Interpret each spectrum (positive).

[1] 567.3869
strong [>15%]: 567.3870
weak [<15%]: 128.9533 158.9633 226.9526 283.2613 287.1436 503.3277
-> Ion formula probably C30H56NaO8+. Retention time: 8.1 min.

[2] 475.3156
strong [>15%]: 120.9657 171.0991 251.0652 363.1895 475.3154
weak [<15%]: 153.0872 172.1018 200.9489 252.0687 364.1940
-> Ion C23H49NaO6P+, likely [M+Na]+ of C23H49O6P; structure open. Class: Organic phosphoric acids and derivatives. Confidence 0.79. Retention time: 8.5 min.
Peak formulas, by exact mass: 475.3154: C23H49NaO6P+ precursor; 363.1895: C15H33NaO6P+ (C8H16 lost); 251.0652: C7H17NaO6P+; 171.0991: C7H16NaO3+

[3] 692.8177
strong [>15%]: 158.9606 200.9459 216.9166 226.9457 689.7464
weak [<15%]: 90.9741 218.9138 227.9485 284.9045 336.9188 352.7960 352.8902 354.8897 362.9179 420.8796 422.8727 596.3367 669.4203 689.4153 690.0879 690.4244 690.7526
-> Likely inorganic or metal-containing ion. Confidence 0.80. Retention time: 10.1 min.

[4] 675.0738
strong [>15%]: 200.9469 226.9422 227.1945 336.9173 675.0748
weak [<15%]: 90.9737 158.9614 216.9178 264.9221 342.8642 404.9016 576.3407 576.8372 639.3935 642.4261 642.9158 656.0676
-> Likely inorganic or metal-containing ion. Confidence 0.80. Retention time: 9.3 min.

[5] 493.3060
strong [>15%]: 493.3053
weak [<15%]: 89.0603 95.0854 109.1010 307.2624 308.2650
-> Ion formula probably C30H41N2O4+. This scan alone may not settle the call. Confidence 0.76. Retention time: 7.9 min.
Peak formulas, by exact mass: 493.3053: C30H41N2O4+ precursor; 307.2624: C20H35O2+ (C10H6N2O2 lost); 109.1010: C8H13+; 95.0854: C7H11+

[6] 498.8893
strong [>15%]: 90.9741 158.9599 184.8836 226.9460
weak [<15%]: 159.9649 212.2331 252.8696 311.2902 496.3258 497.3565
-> Likely inorganic or metal-containing ion. Confidence 0.80. Retention time: 9.8 min.

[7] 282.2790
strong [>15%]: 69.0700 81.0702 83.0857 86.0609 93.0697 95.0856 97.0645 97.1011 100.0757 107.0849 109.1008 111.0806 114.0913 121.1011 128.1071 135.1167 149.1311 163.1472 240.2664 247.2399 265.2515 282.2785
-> Tentatively the lipid FA 18:1 amide (C18H35NO, [M+H]+). Confidence 0.51. Retention time: 7.9 min.
Peak formulas, by exact mass: 282.2785: C18H36NO+ precursor; 265.2515: C18H33O+ (NH3 lost); 135.1167: C10H15+ (C8H21NO lost); 128.1071: C7H14NO+ (C11H22 lost); 121.1011: C9H13+ (C9H23NO lost); 114.0913: C6H12NO+ (C12H24 lost); 111.0806: C7H11O+ (C11H25N lost); 109.1008: C8H13+ (C10H23NO lost); 107.0849: C8H11+ (C10H25NO lost); 100.0757: C5H10NO+ (C13H26 lost); 97.1011: C7H13+ (C11H23NO lost); 97.0645: C6H9O+ (C12H27N lost); 95.0856: C7H11+ (C11H25NO lost); 93.0697: C7H9+ (C11H27NO lost); 86.0609: C4H8NO+ (C14H28 lost); 83.0857: C6H11+ (C12H25NO lost); 81.0702: C6H9+; 69.0700: C5H9+

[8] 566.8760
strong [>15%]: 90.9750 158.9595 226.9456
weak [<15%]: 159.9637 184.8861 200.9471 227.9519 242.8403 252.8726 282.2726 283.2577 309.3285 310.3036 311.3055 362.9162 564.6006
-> Likely inorganic or metal-containing ion. Confidence 0.80. Retention time: 10.1 min.

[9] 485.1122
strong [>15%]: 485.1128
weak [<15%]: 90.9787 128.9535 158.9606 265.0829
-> Ion formula probably C23H21F3N2NaO3S+. Another ion of the same compound would help confirm this. Retention time: 7.7 min.

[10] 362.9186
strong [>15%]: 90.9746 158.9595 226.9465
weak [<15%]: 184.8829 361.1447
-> Likely inorganic or metal-containing ion. Confidence 0.80. Retention time: 9.7 min.

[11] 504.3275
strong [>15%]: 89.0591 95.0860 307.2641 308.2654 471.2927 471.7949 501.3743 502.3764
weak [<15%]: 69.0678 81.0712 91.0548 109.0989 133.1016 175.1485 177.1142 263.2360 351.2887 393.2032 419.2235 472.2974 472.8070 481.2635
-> By mass alone: 133.1016 C10H13+, 95.0860 C7H11+, 89.0591 C4H9O2+. Retention time: 7.9 min.

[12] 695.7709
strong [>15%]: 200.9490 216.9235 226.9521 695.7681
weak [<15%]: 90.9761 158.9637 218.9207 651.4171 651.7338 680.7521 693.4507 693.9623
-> Likely inorganic or metal-containing ion. Confidence 0.80. Retention time: 8.5 min.

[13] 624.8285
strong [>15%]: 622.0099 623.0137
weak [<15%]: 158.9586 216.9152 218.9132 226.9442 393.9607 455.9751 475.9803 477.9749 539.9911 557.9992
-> Likely inorganic or metal-containing ion. Confidence 0.80. Retention time: 10.2 min.

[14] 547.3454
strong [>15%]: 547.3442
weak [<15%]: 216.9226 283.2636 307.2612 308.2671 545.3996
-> Ranked ion formulas (unconfirmed): C26H52NaO10+, score 0.24. Retention time: 8.1 min.

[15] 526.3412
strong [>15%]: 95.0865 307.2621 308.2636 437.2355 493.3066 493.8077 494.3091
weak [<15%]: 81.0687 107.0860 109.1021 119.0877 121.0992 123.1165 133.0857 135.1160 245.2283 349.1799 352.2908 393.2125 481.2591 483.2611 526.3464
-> By mass alone: 133.0857 C6H13O3+, 123.1165 C9H15+, 107.0860 C8H11+. Retention time: 7.9 min.

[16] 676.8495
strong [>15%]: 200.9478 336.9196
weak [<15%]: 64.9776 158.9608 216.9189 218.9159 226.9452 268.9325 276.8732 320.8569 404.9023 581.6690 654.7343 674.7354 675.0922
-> Likely inorganic or metal-containing ion. Confidence 0.80. Retention time: 10.1 min.

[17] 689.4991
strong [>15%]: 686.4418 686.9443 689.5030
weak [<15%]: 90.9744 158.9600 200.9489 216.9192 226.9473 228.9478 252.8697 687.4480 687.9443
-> Likely inorganic or metal-containing ion. Confidence 0.80. Retention time: 9.2 min.

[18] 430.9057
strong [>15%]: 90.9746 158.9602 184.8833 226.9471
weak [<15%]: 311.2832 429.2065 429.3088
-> Likely inorganic or metal-containing ion. Confidence 0.80. Retention time: 9.5 min.

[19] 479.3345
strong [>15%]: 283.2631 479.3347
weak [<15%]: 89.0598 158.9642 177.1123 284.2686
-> By mass alone: 89.0598 C4H9O2+. Ranked ion formulas (unconfirmed): C26H48NaO6+, score 0.09. Retention time: 8.1 min.

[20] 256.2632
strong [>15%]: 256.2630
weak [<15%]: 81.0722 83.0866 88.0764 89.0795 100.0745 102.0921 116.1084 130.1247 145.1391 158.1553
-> [M+H]+ of C16H33NO; a weak lead is amylamine-C11:0, CCCCCCCCCCC(=O)NCCCCC or something close to it. Class: Fatty Acyls. This scan alone may not settle the call. Confidence 0.69. Retention time: 7.8 min.
Peak formulas, by exact mass: 256.2630: C16H34NO+ precursor; 102.0921: C5H12NO+ (C11H22 lost); 88.0764: C4H10NO+ (C12H24 lost)

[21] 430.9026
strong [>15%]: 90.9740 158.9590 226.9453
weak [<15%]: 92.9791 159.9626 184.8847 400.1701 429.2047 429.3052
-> Likely inorganic or metal-containing ion. Confidence 0.80. Retention time: 10.2 min.

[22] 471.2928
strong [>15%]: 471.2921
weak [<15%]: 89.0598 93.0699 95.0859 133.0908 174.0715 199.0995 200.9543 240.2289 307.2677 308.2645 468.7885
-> By mass alone: 95.0859 C7H11+, 93.0699 C7H9+, 89.0598 C4H9O2+. Retention time: 7.9 min.

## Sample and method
Source given for the study: Marine Sediment
Acquired on: impact
Extract: 50% methanol
Material: marine reef sediment
Method: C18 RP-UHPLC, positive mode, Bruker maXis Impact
Title: SEED Sediment Samples Dec 2018
